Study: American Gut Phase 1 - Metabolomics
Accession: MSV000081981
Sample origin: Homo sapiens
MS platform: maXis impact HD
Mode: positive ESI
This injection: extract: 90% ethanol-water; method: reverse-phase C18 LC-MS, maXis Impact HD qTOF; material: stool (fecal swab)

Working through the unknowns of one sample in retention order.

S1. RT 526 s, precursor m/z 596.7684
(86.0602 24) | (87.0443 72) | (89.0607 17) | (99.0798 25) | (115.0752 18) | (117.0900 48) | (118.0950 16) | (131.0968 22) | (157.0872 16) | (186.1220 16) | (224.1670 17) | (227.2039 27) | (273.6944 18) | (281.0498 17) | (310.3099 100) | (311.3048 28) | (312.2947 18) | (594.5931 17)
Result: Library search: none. No formula scored well. Fragments with one fitting formula: 87.0443 C4H7O2+, 86.0602 C4H8NO+.

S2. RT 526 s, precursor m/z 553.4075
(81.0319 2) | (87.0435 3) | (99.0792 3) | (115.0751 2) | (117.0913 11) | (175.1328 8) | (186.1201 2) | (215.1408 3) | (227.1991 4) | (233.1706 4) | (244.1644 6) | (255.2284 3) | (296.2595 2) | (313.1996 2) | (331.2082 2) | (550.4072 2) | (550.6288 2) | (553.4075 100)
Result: Tentative composition C30H58NaO7+. A better scan would help confirm this.

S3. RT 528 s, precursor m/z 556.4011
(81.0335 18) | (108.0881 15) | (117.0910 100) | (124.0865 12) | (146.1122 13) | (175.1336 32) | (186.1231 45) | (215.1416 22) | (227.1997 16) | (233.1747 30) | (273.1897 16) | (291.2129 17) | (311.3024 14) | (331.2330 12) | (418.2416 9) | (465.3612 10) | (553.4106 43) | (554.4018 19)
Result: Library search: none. No formula scored well. Fragments with one fitting formula: 124.0865 C6H10N3+, 117.0910 C6H13O2+.

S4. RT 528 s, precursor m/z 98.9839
(80.9733 17) CH2ClO2+ (H2O lost) | (97.0122 11) | (98.9838 100) precursor
Result: Likely formula CH3ClO3 ([M+H]+, ion CH4ClO3+). A better scan would help confirm this. Estimated probability 0.73.
Possible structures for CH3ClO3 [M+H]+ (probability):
- chloromethanetriol, OC(O)(O)Cl, p=20%
- none of these, p=80%

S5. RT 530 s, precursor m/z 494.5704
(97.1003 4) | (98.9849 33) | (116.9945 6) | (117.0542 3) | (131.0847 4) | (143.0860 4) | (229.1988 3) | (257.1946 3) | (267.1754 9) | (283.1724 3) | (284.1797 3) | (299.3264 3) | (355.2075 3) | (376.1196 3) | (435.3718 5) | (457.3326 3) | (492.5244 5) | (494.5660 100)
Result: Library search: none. No formula scored well. Fragments with one fitting formula: 143.0860 C11H11+, 131.0847 C10H11+, 117.0542 C5H9O3+, 97.1003 C7H13+.

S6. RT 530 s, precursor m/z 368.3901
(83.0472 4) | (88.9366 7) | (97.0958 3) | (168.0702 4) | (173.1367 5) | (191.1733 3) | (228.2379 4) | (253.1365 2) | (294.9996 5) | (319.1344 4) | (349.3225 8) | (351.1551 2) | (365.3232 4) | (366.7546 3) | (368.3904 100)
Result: Tentative composition C24H50NO+. A better scan would help confirm this.

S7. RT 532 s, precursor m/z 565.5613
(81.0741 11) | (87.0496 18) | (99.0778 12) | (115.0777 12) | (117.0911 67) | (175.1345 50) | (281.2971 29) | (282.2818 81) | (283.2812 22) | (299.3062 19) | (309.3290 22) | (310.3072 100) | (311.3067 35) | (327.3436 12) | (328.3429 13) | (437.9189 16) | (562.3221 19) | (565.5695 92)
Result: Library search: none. No formula scored well. Fragments with one fitting formula: 117.0911 C6H13O2+.

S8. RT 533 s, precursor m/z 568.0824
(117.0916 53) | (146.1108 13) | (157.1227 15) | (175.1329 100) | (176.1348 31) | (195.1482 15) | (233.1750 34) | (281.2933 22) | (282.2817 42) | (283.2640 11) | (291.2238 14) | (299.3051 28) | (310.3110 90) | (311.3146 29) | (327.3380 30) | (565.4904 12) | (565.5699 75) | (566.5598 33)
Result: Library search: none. No formula scored well. Fragments with one fitting formula: 157.1227 C9H17O2+, 117.0916 C6H13O2+.

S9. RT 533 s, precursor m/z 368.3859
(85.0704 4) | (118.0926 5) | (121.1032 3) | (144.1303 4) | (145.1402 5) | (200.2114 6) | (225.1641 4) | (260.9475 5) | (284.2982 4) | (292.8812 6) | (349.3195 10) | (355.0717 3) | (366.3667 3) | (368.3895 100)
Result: Tentative composition C24H50NO+. A better scan would help confirm this.

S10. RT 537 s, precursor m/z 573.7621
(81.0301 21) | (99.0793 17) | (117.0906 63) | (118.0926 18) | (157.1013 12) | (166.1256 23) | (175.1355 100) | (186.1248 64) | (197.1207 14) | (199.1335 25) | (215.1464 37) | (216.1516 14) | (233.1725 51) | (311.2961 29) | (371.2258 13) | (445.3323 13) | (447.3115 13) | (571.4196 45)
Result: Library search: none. No formula scored well. Fragments with one fitting formula: 157.1013 C12H13+.

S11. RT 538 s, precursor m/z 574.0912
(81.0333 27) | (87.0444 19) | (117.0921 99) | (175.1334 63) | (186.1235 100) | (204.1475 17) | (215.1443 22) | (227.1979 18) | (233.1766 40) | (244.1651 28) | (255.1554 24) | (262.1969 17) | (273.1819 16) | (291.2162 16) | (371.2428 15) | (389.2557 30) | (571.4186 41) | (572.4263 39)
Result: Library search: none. No formula scored well. Fragments with one fitting formula: 87.0444 C4H7O2+.

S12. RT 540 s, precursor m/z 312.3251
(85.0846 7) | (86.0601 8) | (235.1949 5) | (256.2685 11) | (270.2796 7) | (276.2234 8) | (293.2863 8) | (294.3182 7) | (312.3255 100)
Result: Tentative composition C20H42NO+. A better scan would help confirm this.

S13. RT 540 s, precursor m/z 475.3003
(82.0713 3) | (98.9595 5) | (98.9840 100) H4O4P+ | (100.9881 3) | (252.0535 3) | (267.1765 14) | (268.1684 5) | (307.1049 4) | (363.1711 9) C20H28O4P+ | (364.1765 3) | (395.1566 3) | (397.3062 3) | (419.2374 3) | (420.2307 5) | (435.3499 11) | (436.3654 9) | (472.3300 5) | (473.3202 7)
Result: Tentative composition C28H44O4P+. A better scan would help confirm this. Estimated probability 0.72.

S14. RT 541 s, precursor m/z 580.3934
(101.0989 16) | (102.0589 13) | (115.0764 26) | (117.0919 26) | (129.0709 13) | (215.1550 13) | (227.1991 56) C14H27O2+ | (244.1703 23) C16H22NO+ | (255.2320 100) C16H31O2+ | (273.1880 18) | (282.2791 43) C18H36NO+ | (341.3126 13) | (342.3238 16) | (400.7704 14) | (457.4641 18) | (553.4608 14) | (564.5803 14) | (580.3976 49) precursor
Result: Tentative composition C29H59NO8P+. A better scan would help confirm this. Estimated probability 0.71.

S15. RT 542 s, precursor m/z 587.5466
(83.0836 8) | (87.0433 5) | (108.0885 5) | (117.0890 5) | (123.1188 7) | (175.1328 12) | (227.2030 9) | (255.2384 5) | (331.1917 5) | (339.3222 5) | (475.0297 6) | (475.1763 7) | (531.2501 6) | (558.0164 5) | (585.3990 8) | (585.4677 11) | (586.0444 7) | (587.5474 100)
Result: Tentative composition C36H72N2NaO2+. Another ion of the same compound would help confirm this.

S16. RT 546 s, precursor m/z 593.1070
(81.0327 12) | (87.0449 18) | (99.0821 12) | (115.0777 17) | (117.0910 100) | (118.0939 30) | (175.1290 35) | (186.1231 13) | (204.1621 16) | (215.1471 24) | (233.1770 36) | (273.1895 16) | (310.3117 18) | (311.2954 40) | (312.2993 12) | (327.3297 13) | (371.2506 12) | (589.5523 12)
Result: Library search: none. No formula scored well. Fragments with one fitting formula: 117.0910 C6H13O2+.

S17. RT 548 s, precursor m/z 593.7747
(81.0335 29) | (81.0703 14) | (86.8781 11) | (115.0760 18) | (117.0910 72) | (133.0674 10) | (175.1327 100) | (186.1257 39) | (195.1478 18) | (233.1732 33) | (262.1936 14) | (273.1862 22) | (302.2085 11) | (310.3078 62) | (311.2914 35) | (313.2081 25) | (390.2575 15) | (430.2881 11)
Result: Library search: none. No formula scored well. Fragments with one fitting formula: 117.0910 C6H13O2+, 115.0760 C6H11O2+, 81.0703 C6H9+, 81.0335 C5H5O+.

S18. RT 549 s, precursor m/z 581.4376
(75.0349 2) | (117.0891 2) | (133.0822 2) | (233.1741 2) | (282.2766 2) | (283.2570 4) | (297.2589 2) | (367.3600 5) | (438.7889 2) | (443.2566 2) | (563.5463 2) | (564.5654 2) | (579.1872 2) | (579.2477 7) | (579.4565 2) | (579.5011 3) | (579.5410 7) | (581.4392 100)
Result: Tentative composition C32H62NaO7+. Another ion of the same compound would help confirm this.

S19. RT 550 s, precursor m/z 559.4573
(124.0843 5) | (199.1676 7) | (227.2000 100) C14H27O2+ | (228.2031 22) | (229.2086 3) | (255.2293 3) | (271.2242 3) | (367.3571 12) C24H47O2+ | (517.8236 2) | (557.3734 2)
Result: Likely formula C32H62O7 ([M+H]+, ion C32H63O7+). A better scan would help confirm this. Estimated probability 0.84.
Possible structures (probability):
- CCCCCCCCCCCC(=O)OCCOCCOCCOCCOC(=O)CCCCCCCCCCC as [M+H]+, p=45%
- CCCCCCCCCCCC(=O)OCCOCCOCCOCCOCCOCCOCCCCCCCC as [M+H-H2O]+, p=7%
- none of these, p=48%

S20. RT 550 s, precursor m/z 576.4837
(85.0987 2) | (99.0806 2) | (101.0535 2) | (157.1220 2) | (175.1357 3) | (227.2000 100) C14H27O2+ | (228.1788 2) | (228.2060 10) | (229.2140 2) | (255.2309 2) | (271.2371 3) | (273.1636 2) | (310.3104 3) | (367.3558 5) C24H47O2+ | (373.1760 3) | (411.2616 2) | (435.3719 3) | (576.4785 8) precursor
Result: Tentative composition C32H66NO7+. Another ion of the same compound would help confirm this. Estimated probability 0.88.

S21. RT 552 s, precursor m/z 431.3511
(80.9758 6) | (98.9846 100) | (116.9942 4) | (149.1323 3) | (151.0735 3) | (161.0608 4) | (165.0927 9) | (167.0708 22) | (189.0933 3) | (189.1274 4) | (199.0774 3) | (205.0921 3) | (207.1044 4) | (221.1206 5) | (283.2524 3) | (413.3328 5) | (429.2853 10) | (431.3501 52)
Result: Tentative composition C28H47O3+. A better scan would help confirm this. Some main peaks are unassigned, so the spectrum may be mixed.

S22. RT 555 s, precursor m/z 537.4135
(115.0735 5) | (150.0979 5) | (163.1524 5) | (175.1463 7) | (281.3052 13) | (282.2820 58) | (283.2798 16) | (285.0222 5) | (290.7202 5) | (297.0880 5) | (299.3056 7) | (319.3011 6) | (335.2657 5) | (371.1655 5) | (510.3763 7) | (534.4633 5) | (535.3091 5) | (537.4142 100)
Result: Tentative composition C30H58NaO6+. Another ion of the same compound would help confirm this.

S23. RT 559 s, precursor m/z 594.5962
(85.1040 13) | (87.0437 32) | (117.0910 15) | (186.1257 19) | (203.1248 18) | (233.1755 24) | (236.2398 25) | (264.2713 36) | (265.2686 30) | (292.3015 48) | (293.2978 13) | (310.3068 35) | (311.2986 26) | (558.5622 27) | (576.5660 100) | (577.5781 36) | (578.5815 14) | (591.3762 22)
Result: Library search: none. No formula scored well. Fragments with one fitting formula: 117.0910 C6H13O2+, 87.0437 C4H7O2+.

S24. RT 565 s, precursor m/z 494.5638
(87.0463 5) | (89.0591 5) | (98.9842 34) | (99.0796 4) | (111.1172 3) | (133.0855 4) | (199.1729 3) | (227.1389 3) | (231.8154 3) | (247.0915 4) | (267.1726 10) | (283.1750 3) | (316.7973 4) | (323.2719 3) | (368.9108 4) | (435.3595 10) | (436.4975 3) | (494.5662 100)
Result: Tentative composition C34H72N+. A better scan would help confirm this.

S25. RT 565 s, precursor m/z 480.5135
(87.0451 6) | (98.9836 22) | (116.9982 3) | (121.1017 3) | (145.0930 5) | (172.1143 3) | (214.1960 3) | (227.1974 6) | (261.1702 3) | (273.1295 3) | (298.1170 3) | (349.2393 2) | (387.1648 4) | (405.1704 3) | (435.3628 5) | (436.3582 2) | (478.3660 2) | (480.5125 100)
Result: Tentative composition C32H66NO+. A better scan would help confirm this.
